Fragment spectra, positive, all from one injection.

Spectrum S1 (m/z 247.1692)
80.9394 3
82.9405 2
83.0629 4
107.0580 2
124.0864 100 C6H10N3+
125.0699 3
125.0894 13
136.0811 2
142.9511 2
148.0130 3
148.0843 6
165.1030 4
175.1029 2
187.0779 2
202.0903 2
206.1393 2
218.1392 2
231.7811 2
Annotation: Tentative composition C12H19N6+. A better scan would help confirm this. Eluted at 572 s.

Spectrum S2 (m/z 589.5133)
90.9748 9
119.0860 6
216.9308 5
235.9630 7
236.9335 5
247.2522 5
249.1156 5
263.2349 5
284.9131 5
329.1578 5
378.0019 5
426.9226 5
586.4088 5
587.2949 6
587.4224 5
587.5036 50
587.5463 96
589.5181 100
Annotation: Tentative composition C36H70NaO4+. A better scan would help confirm this. Eluted at 567 s.

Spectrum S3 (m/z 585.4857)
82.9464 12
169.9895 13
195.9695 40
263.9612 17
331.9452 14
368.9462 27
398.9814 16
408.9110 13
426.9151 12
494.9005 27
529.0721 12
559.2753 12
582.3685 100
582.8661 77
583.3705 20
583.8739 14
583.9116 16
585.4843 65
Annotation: Tentative composition C36H66NaO4+. A better scan would help confirm this. Much of the strong signal is not assigned to this ion. Eluted at 604 s.

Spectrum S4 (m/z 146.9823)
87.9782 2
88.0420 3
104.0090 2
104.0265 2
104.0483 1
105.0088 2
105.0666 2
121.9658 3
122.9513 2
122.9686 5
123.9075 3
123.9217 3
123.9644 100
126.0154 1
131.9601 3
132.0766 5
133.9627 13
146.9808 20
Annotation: Likely inorganic or metal-containing ion. Eluted at 595 s.

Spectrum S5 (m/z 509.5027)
89.0591 9
90.9777 17
123.0419 13
184.9006 9
195.9735 23
206.1088 9
249.1198 10
253.2638 18 C16H33N2+
254.2489 59 C16H32NO+
255.2508 14
256.2544 9
271.2748 23 C16H35N2O+
281.2902 20
282.2800 100 C18H36NO+
310.3031 15
507.3316 15
507.3676 10
509.4991 37
Annotation: [M+H]+ of C32H64N2O2; a weak lead is N-[2-(tetradecanoylamino)ethyl]hexadecanamide, CCCCCCCCCCCCCCCC(=O)NCCNC(=O)CCCCCCCCCCCCC or something close to it. A better scan would help confirm this. Eluted at 575 s.
Chance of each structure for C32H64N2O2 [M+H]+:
N-[2-(tetradecanoylamino)ethyl]hexadecanamide, CCCCCCCCCCCCCCCC(=O)NCCNC(=O)CCCCCCCCCCCCC, p=0.58
other, p=0.42

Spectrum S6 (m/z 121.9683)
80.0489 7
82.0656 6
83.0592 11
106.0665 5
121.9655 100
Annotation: Likely inorganic or metal-containing ion. A better scan would help confirm this. Eluted at 589 s.

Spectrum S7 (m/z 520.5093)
90.9759 15
105.0023 10
115.0516 10
216.9206 11
226.9574 14
252.2700 25 C17H34N+
264.2320 12 C17H30NO+
264.2679 100 C18H34N+
265.2800 15
282.2788 27 C18H36NO+
291.1268 11
328.9465 11
352.9029 11
431.9803 13
508.1712 12
517.3051 14
517.3644 23
520.5049 50
Annotation: Tentative composition C34H66NO2+. Class: Sphingolipids. Eluted at 585 s.

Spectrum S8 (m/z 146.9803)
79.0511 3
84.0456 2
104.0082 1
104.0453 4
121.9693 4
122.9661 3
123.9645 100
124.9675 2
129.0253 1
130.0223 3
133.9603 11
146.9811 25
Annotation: Likely inorganic or metal-containing ion. Eluted at 575 s.

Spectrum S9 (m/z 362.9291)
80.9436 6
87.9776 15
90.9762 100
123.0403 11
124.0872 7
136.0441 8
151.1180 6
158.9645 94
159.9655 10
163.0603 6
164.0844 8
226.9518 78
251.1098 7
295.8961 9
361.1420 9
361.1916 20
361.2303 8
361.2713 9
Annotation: Likely inorganic or metal-containing ion. Eluted at 587 s.

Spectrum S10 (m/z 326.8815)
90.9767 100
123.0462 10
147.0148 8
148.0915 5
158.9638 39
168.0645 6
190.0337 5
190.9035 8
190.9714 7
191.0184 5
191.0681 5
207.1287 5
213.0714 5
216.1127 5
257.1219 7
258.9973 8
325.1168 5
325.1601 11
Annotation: Likely salt cluster ion: C2H6O6Cl2Na4K+. A better scan would help confirm this. Eluted at 577 s.

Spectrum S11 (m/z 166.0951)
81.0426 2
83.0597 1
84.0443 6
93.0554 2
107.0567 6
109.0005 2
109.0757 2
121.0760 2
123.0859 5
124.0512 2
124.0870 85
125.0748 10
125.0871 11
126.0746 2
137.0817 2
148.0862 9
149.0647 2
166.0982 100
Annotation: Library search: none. Ranked ion formulas (unconfirmed): C6H13N3NaO+ 0.23. Eluted at 584 s.

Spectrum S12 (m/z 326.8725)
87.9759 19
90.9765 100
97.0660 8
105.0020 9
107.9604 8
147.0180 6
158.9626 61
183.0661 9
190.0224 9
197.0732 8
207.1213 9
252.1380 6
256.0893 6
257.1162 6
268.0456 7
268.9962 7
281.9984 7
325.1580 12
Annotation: Likely inorganic or metal-containing ion. A better scan would help confirm this. Eluted at 587 s.

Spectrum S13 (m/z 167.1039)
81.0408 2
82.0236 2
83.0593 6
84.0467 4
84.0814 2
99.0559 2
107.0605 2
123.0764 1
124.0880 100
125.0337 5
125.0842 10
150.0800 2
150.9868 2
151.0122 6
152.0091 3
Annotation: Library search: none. No confident formula. Eluted at 596 s.

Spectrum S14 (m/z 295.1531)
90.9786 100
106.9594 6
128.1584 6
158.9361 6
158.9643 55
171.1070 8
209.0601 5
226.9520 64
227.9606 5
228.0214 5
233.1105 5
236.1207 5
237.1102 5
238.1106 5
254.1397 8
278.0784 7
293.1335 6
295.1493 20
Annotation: Likely inorganic or metal-containing ion. Eluted at 590 s.

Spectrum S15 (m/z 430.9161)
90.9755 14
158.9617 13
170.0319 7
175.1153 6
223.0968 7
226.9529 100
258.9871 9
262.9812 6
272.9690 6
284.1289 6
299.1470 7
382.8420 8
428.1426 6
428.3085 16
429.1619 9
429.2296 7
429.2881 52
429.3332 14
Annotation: Likely inorganic or metal-containing ion. A better scan would help confirm this. Eluted at 577 s.

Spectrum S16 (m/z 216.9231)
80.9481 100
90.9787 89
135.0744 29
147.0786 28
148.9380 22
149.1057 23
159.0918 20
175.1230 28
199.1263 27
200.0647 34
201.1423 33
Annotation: Likely salt cluster ion: C2O2ClF3Na3+. A better scan would help confirm this. Eluted at 593 s.

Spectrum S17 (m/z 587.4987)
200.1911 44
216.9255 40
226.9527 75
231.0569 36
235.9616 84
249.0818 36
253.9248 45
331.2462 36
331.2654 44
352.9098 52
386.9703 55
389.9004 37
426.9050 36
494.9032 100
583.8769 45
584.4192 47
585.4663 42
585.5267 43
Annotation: Tentative composition C38H67O4+. A better scan would help confirm this. Eluted at 581 s.

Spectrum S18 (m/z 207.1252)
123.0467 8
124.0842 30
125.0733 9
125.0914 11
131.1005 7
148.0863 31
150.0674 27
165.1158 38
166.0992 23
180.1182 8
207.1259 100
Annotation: The ion is C10H15N4O+. Eluted at 570 s.

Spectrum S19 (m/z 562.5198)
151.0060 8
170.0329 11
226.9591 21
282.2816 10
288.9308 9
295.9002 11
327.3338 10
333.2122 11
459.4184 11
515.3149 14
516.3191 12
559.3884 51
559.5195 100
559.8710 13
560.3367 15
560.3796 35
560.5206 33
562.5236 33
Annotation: Tentative composition C36H68NO3+. A better scan would help confirm this. Much of the strong signal is not assigned to this ion. Eluted at 602 s.

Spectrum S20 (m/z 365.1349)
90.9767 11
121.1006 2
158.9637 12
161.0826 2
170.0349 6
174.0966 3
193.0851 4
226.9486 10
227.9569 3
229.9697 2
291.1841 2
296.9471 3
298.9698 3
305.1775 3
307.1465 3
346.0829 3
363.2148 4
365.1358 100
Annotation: Tentative composition C20H22NaO5+. A better scan would help confirm this. Eluted at 566 s.

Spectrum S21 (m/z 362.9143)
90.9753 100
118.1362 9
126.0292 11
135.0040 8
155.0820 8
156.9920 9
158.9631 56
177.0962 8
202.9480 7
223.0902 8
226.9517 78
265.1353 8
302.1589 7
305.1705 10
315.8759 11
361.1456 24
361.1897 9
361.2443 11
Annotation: Likely inorganic or metal-containing ion. Eluted at 581 s.

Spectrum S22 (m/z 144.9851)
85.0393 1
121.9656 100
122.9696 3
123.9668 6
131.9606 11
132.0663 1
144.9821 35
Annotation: Tentative composition C5H2N2NaS+. A better scan would help confirm this. Much of the strong signal is not assigned to this ion. Eluted at 580 s.

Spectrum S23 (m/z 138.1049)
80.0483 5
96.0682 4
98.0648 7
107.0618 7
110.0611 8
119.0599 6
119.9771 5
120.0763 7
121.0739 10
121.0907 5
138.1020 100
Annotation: The ion is C7H12N3+. A better scan would help confirm this. Eluted at 596 s.

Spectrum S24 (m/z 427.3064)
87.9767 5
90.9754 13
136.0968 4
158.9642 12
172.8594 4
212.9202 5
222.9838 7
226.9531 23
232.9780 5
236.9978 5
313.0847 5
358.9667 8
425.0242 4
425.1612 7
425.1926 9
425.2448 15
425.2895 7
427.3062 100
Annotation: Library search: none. No confident formula. Fragments with one fitting formula: 136.0968 C5H14NO3+. Eluted at 597 s.

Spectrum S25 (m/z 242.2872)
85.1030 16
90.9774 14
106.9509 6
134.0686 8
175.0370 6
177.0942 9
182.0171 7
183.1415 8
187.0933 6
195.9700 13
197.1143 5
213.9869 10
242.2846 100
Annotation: The ion is C16H36N+. A better scan would help confirm this. Eluted at 594 s.

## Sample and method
Source: Homo sapiens
Acquired on: impact
Study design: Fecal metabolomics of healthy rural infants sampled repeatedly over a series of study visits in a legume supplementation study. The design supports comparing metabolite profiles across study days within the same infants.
Sample: time: day 12; clinical group: healthy; method: C18 reverse phase, ESI positive, Maxis Impact HD; extract: ethanol-water (9:1); material: feces
Dataset: Malawi Legume Study
Repository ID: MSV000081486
